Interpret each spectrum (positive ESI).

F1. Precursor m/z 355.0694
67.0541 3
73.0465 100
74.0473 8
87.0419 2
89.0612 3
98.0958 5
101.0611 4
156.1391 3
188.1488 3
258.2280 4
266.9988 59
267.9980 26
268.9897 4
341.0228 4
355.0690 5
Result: Likely siloxane background ion. Confidence 0.95. tR 7.5 min.

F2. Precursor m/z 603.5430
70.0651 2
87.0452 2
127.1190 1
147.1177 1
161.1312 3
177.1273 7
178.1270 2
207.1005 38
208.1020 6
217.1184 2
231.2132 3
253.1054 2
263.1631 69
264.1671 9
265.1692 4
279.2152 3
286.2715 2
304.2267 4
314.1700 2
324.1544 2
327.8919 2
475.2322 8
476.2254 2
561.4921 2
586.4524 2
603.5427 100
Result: Tentative composition C36H72N2NaO3+. This ion alone may not settle the call. tR 7.2 min.

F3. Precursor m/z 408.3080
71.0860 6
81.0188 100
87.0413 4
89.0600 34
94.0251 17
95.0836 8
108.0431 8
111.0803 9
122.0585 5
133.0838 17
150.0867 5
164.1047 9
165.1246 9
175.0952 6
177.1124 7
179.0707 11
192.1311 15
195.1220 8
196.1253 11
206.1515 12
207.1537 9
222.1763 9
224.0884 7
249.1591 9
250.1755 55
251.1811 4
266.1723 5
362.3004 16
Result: By mass alone: 89.0600 C4H9O2+, 71.0860 C5H11+. tR 7.4 min.

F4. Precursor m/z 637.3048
55.0533 6 C4H7+
57.0702 64 C4H9+
72.0799 5
83.0489 20 C5H7O+
133.0994 9
141.0705 4 C11H9+
147.1158 27 C11H15+
163.0140 8
189.1628 5 C14H21+
190.1659 6
208.1670 7
210.1844 4
239.0470 11 C11H12O4P+
283.1087 5 C14H20O4P+
337.0227 100 C11H15O8P2+
338.0287 10
351.1671 5
393.0849 62 C15H23O8P2+
394.0877 13
469.1170 20 C21H27O8P2+
470.1211 4
525.1785 50 C25H35O8P2+
526.1825 22
527.1829 5
581.2432 44 C29H43O8P2+ loss of C4H8
582.2447 20
583.2472 4
619.4639 5
Result: Tentative composition C33H51O8P2+. Confidence 0.80. tR 7.1 min.

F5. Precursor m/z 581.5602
60.0441 11 C2H6NO+
71.0838 6
95.0862 6 C7H11+
97.1004 6 C7H13+
133.0875 7
195.0985 5
206.9373 5
241.1423 5
252.2675 32 C17H34N+
266.2831 12 C18H36N+
275.1809 5
283.1727 6
283.2643 16 C18H35O2+
284.2944 33 C18H38NO+
285.2757 6
291.0681 10
302.3037 49 C18H40NO2+
303.3076 27
312.2892 29 C19H38NO2+
344.2233 6
371.2273 16
485.3421 5
525.3502 6
563.5510 100 C36H71N2O2+ loss of H2O
564.5546 57
565.5545 17
567.4383 14
581.5596 30 C36H73N2O3+ (precursor)
Result: Likely formula C36H72N2O3 ([M+H]+, ion C36H73N2O3+). Confidence 0.72. tR 7.2 min.

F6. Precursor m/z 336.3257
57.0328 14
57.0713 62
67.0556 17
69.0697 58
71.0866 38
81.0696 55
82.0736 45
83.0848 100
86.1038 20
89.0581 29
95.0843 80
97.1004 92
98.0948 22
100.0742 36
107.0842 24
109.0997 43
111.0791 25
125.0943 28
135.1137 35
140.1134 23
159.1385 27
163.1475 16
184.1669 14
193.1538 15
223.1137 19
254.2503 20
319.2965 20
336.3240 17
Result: Ion formula C22H42NO+; adduct and structure open. tR 8.1 min.

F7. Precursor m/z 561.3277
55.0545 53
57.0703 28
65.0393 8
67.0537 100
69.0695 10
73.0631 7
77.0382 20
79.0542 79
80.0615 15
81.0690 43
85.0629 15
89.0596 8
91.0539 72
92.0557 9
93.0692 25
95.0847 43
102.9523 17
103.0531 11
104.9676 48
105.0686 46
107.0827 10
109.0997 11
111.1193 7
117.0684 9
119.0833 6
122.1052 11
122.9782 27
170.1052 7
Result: By mass alone: 95.0847 C7H11+, 93.0692 C7H9+, 91.0539 C7H7+, 89.0596 C4H9O2+, 81.0690 C6H9+, 79.0542 C6H7+, 77.0382 C6H5+, 69.0695 C5H9+, 67.0537 C5H7+, 65.0393 C5H5+, 57.0703 C4H9+, 55.0545 C4H7+. tR 7.3 min.

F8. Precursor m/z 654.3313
73.0278 4 C3H5O2+
126.0294 5
133.0843 3
151.0718 3
177.1106 4
183.2125 4
201.1111 2
221.1377 4
295.1026 2
346.2332 11
511.2387 2
525.1783 5 C25H35O8P2+
581.2416 27 C29H43O8P2+ loss of C4H11N
582.2448 15
584.2423 2
595.4754 3
615.9055 4
636.4742 15
637.3041 100 C33H51O8P2+ loss of NH3
637.4825 8
638.3066 75
639.2480 2
639.3129 9
Result: Likely formula C33H50O8P2 ([M+NH4]+, ion C33H54NO8P2+). This scan alone may not settle the call. Confidence 0.70. tR 7.1 min.
Possible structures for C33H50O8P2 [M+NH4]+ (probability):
CC(C)(C)c1ccc(OP2(=O)OCC3(CO2)COP(=O)(Oc2ccc(C(C)(C)C)cc2C(C)(C)C)OC3)c(C(C)(C)C)c1 29%
other 71%

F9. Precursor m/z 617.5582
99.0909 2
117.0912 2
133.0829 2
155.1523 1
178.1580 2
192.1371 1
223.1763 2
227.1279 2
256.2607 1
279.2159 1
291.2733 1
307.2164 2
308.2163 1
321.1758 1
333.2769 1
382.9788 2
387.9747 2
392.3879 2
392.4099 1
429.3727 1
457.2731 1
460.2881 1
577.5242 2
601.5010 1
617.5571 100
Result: Tentative composition C37H74N2NaO3+. This ion alone may not settle the call. tR 7.7 min.

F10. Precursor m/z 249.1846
55.0550 16 C4H7+
81.0696 26 C6H9+
95.0843 15
105.0701 6 C8H9+
107.0862 6 C8H11+
114.0887 12
118.0784 4
119.0842 4
133.0632 3
133.0998 8
161.0958 100 C11H13O+ loss of C5H12O
162.0979 31
163.0761 3
164.0774 7
176.1168 3
177.9122 6
179.1402 8
Result: Likely formula C16H24O2 ([M+H]+, ion C16H25O2+). Confidence 0.82. tR 7.9 min.
Possible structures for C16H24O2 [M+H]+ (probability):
2,5-bis(2-methylbutan-2-yl)cyclohexa-2,5-diene-1,4-dione, CCC(C)(C)C1=CC(=O)C(C(C)(C)CC)=CC1=O 35%
CC(C)C(C)C(O)c1ccc2c(c1)CC(C)(C)O2 5%
COC(=O)C1=CC2CC(C)(C)CC23C(C)CCC13 (in silico) 3%
other 57%

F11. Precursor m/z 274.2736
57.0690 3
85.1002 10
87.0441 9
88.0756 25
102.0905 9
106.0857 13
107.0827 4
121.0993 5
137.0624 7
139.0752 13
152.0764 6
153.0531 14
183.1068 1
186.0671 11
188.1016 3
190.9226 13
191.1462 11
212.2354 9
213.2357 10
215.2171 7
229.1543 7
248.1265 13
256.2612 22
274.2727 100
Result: [M+H]+ of C16H35NO2; probably Lauryldiethanolamine, CCCCCCCCCCCCN(CCO)CCO or a near isomer. tR 7.7 min.

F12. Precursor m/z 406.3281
77.0597 29 C3H9O2+
83.0858 19 C6H11+
89.0591 48
111.1154 27
121.1031 6
133.0860 59
151.0932 18
152.0993 24
155.0710 26 C8H11O3+
185.0766 11
192.1364 41 C10H19NNaO+
195.1229 16
250.1727 3
262.0824 12
287.1438 11
296.2909 8
300.2881 13 C18H38NO2+
360.3226 100 C22H43NNaO+ loss of CH2O2
361.3285 29
362.3258 18
390.3380 15
406.3268 59 C23H45NNaO3+ (precursor)
Result: Tentative composition C23H45NNaO3+. This ion alone may not settle the call. Confidence 0.71. tR 7.5 min.

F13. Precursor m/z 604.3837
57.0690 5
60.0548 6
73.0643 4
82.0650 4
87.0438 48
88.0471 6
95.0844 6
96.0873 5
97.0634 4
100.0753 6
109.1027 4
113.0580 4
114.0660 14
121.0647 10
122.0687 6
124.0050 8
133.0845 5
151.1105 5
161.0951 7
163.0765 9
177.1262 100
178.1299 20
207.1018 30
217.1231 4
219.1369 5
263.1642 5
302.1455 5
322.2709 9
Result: Tentative composition C34H54NO8+. This scan alone may not settle the call. tR 7.7 min.

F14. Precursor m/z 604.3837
81.0692 3
87.0427 17
89.0600 7
127.1204 7
133.0855 4
163.0755 10 C10H11O2+
177.1262 27
178.1290 3
180.1332 5
193.1562 6
207.1016 65 C12H15O3+
208.1045 7
209.1038 6
219.2058 3
258.2404 3
263.1634 100 C16H23O3+ (piece *CCOC(=O)CCc1cc(C)c(O)c(C(C)(C)C)c1)
264.1685 18
265.1671 14
313.1630 6 C16H25O6+
314.3007 3
350.2834 3
437.2232 5
476.2347 10
477.2387 5
490.4366 4
514.8066 3
588.5595 3
604.3769 4 C34H54NO8+ (precursor)
Result: Likely Cc1cc(CCC(=O)OCCOCCOCCOC(=O)CCc2cc(C)c(O)c(C(C)(C)C)c2)cc(C(C)(C)C)c1O (C34H50O8, [M+NH4]+). Confidence 0.71. tR 8.1 min.
Possible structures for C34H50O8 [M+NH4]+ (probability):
Cc1cc(CCC(=O)OCCOCCOCCOC(=O)CCc2cc(C)c(O)c(C(C)(C)C)c2)cc(C(C)(C)C)c1O 71%
Cc1cc(O)c(C(C)(C)C)cc1CCC(=O)OCCOCCOCCOC(=O)CCc1cc(C(C)(C)C)c(O)cc1C 5%
other 24%

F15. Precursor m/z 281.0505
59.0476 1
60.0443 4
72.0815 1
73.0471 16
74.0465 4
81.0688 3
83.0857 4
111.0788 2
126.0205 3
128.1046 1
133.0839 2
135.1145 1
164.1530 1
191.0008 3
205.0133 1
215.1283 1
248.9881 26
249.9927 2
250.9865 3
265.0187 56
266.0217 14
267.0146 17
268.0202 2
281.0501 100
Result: By mass alone: 60.0443 C2H6NO+. tR 8.0 min.

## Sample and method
Organism or sample type: Tunicata
Acquired on: 6545 Q-TOF LC/MS
Study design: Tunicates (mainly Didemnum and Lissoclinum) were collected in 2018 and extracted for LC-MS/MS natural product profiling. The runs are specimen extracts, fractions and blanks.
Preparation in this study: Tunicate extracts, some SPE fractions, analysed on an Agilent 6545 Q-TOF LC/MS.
Method: Agilent 6545 Q-TOF LC/MS
Material: tunicate
Title: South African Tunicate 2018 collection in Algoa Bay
